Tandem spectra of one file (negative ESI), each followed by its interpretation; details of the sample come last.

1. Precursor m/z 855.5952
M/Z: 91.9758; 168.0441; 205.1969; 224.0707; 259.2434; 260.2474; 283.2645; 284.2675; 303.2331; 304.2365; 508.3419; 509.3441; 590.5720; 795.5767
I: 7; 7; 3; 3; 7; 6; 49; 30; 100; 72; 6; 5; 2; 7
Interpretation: Probably PC 38:4, C46H84NO8P, as [M+HCOO]-. The selected precursor is its M+1 isotope peak. (p = 0.85). Observed at 11.1 min. Energy setting: 27.5.

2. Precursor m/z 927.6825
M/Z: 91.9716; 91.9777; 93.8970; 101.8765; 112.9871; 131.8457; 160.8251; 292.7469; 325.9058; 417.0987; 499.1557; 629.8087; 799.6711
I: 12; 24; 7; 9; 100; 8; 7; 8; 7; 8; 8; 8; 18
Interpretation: Best ion formula, uncertain: C49H97N2NaO10P-. This ion alone may not settle the call. (p = 0.70). Observed at 16.5 min. Energy setting: 27.5.

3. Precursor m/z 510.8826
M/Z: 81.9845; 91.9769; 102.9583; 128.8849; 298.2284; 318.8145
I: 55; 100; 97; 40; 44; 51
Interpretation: Reads as inorganic or metal-containing ion. (p = 0.65). Observed at 18.6 min. Energy setting: 27.5.

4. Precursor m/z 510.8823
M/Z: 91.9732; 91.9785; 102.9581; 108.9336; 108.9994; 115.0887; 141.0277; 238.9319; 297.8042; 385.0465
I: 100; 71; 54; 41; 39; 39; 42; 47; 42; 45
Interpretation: Reads as inorganic or metal-containing ion. (p = 0.65). Observed at 19.6 min. Energy setting: 27.5.

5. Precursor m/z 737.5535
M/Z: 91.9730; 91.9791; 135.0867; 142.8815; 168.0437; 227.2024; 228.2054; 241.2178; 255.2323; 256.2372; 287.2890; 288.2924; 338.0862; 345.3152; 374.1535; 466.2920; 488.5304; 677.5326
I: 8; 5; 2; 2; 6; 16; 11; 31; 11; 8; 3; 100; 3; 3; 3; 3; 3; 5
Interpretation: Probably PC O-30:0, C38H78NO7P, as [M+HCOO]-. The selected precursor is its M+1 isotope peak. (p = 0.73) The spectrum may be mixed. Observed at 9.7 min. Energy setting: 27.5.

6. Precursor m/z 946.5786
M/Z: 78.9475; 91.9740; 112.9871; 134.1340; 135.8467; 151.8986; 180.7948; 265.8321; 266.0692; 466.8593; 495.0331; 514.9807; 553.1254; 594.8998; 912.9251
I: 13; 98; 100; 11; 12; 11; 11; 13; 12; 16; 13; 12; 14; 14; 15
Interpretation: Best ion formula, uncertain: C50H86NNaO12P-. This ion alone may not settle the call. Observed at 9.7 min. Energy setting: 27.5.

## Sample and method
Organism: Mus musculus
Instrument: Thermo Q Exactive Orbitrap
Study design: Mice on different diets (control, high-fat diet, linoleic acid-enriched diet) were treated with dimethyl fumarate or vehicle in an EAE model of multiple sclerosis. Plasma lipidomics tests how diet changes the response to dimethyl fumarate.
Medium: linoleic acid-enriched diet
Treatment: dimethyl fumarate
Material: blood plasma
Sample metadata: sample source: Plasma; diet: LA
Data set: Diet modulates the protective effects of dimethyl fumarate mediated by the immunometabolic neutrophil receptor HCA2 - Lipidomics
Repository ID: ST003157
